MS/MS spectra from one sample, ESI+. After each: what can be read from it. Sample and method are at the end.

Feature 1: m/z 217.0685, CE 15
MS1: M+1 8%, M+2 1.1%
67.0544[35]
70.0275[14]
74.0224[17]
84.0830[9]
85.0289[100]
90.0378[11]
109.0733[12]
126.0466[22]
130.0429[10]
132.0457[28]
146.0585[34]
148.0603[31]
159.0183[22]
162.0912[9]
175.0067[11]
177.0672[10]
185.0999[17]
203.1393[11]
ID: No confident match or formula. It comes off at 52 s.

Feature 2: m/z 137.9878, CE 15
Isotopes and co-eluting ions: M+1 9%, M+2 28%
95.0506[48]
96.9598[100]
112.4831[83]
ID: Reads as inorganic or metal-containing ion. This scan alone may not settle the call. It comes off at 21 s.

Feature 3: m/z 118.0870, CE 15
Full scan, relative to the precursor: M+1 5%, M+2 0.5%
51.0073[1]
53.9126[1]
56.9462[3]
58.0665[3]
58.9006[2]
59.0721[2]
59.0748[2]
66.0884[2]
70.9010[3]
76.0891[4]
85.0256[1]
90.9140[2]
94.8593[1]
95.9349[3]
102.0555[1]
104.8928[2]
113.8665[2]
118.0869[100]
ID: Losses from the precursor: C2H4O2 to 58.0665. It comes off at 47 s.

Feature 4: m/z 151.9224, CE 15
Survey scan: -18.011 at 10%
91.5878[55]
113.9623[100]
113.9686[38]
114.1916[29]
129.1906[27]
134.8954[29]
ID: Reads as inorganic or metal-containing ion. This scan alone may not settle the call. It comes off at 16 s.

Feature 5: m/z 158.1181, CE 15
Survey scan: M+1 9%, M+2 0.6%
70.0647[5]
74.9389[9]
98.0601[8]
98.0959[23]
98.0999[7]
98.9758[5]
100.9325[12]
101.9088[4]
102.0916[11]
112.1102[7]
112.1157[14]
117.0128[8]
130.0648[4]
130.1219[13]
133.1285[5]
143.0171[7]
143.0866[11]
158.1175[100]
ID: No confident match or formula. It comes off at 60 s.

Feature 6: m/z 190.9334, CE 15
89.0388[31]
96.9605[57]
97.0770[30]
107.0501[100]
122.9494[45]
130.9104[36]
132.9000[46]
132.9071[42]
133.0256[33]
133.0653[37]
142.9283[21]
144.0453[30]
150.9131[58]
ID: Reads as inorganic or metal-containing ion. This scan alone may not settle the call. It comes off at 20 s.

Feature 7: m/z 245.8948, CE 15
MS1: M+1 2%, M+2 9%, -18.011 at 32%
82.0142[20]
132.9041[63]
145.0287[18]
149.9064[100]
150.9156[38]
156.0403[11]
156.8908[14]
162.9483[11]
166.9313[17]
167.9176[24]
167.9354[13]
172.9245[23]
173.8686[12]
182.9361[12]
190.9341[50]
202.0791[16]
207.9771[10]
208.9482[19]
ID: Reads as inorganic or metal-containing ion. This scan alone may not settle the call. It comes off at 32 s.

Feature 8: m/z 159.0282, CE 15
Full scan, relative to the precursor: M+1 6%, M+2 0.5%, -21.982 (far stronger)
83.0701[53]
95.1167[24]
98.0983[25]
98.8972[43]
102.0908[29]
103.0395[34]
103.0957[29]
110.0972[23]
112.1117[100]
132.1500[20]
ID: Not annotated. It comes off at 57 s.

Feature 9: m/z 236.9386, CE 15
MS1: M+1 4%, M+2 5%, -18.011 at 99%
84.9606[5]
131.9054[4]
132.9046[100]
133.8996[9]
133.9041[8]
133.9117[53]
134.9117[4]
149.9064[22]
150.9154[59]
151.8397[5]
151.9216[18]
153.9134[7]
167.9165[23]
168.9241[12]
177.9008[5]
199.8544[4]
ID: Reads as inorganic or metal-containing ion. It comes off at 25 s.

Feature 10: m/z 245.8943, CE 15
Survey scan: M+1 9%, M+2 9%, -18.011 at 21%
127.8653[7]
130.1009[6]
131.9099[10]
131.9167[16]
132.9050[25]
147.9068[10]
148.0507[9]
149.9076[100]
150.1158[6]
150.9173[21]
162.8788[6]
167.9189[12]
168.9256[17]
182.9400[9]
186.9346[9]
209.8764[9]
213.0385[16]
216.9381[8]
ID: Reads as inorganic or metal-containing ion. This scan alone may not settle the call. It comes off at 8 s.

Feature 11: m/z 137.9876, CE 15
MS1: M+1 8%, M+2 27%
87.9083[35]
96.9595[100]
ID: Reads as inorganic or metal-containing ion. This scan alone may not settle the call. It comes off at 37 s.

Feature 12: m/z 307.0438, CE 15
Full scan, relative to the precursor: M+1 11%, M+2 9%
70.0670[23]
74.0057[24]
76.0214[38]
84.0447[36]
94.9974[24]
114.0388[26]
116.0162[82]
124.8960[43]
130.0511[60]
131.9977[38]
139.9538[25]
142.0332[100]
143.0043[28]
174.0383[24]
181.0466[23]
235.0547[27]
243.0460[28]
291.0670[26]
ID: No annotation. It comes off at 56 s.

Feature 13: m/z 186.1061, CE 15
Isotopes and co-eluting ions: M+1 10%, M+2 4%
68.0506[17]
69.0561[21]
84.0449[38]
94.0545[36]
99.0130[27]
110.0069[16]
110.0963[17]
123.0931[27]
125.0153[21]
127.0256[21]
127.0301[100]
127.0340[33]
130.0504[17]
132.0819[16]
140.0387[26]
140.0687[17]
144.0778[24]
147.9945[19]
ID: Losses from the precursor: C3H9N to 127.0340. It comes off at 53 s.

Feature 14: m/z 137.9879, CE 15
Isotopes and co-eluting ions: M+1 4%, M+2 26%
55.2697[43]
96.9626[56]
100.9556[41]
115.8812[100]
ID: Reads as inorganic or metal-containing ion. This scan alone may not settle the call. It comes off at 29 s.

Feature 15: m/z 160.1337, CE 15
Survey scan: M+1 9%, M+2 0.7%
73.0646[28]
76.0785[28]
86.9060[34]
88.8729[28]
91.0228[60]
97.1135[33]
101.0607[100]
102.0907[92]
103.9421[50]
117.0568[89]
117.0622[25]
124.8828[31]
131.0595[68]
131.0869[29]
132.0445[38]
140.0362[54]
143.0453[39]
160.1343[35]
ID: Losses from the precursor: C3H9N to 101.0607. It comes off at 52 s.

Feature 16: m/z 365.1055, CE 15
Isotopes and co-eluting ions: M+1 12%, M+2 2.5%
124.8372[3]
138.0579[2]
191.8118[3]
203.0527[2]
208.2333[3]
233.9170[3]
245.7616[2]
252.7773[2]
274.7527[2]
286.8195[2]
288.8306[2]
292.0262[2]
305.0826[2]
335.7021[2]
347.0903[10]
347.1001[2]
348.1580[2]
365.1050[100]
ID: Composition C12H22NaO11+; not identified further. This scan alone may not settle the call. It comes off at 47 s.

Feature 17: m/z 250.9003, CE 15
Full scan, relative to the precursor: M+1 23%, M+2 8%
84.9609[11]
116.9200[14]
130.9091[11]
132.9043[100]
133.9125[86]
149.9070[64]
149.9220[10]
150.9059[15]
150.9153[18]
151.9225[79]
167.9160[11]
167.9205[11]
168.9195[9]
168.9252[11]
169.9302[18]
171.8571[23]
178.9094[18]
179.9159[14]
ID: Reads as inorganic or metal-containing ion. This scan alone may not settle the call. It comes off at 9 s.

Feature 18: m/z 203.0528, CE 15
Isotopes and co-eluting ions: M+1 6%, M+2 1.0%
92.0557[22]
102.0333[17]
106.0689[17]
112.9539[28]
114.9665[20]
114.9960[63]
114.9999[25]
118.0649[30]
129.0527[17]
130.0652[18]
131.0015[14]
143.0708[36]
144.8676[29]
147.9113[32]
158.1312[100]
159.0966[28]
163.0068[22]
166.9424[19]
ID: Losses from the precursor: C2H2O3 to 129.0527. It comes off at 62 s.

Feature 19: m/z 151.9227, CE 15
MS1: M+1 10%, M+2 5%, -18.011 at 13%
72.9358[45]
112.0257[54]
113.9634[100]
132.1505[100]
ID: Reads as inorganic or metal-containing ion. This scan alone may not settle the call. It comes off at 32 s.

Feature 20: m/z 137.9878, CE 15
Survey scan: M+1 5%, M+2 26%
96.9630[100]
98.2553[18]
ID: Reads as inorganic or metal-containing ion. This scan alone may not settle the call. It comes off at 14 s.

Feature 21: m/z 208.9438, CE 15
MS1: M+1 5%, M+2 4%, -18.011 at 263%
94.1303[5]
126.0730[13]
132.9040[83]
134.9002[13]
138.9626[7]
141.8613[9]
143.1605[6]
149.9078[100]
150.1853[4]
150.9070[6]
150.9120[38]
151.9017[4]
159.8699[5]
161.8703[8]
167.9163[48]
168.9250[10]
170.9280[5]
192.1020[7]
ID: Reads as inorganic or metal-containing ion. It comes off at 15 s.

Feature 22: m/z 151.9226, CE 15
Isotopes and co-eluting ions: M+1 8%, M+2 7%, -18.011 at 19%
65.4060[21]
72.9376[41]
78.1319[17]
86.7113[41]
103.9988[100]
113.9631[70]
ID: Reads as inorganic or metal-containing ion. This scan alone may not settle the call. It comes off at 24 s.

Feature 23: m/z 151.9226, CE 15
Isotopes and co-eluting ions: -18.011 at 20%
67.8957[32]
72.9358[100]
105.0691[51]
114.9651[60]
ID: Reads as inorganic or metal-containing ion. This scan alone may not settle the call. It comes off at 7 s.

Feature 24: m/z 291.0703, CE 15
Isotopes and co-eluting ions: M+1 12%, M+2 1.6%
84.0451[4] <C4H6NO+>
110.9498[9]
116.0129[6]
120.9566[9]
123.9621[6]
124.9955[4] <C2H2N2NaO3+>
132.0849[11]
138.1611[5]
159.0280[100] <C5H4N4NaO+>
163.9690[13]
176.0228[6]
188.9103[4]
194.9903[7]
195.8500[5]
207.8644[5]
227.9447[4]
248.1355[6]
282.0952[5]
ID: [M+Na]+ of C10H12N4O5, probably Inosine, O=c1nc[nH]c2c1ncn2C1OC(CO)C(O)C1O. This scan alone may not settle the call. It comes off at 56 s.
Possible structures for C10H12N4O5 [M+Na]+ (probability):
  Inosine, O=c1nc[nH]c2c1ncn2C1OC(CO)C(O)C1O 0.87
  something else 0.13

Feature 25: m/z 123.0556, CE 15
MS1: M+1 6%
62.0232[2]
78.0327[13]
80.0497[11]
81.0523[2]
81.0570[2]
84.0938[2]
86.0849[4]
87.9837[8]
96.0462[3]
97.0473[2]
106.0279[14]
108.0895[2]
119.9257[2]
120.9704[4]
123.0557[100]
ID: Losses from the precursor: HCN to 96.0462, HNCO to 80.0497. It comes off at 55 s.

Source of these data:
Instrument: Waters SYNAPT G2-S
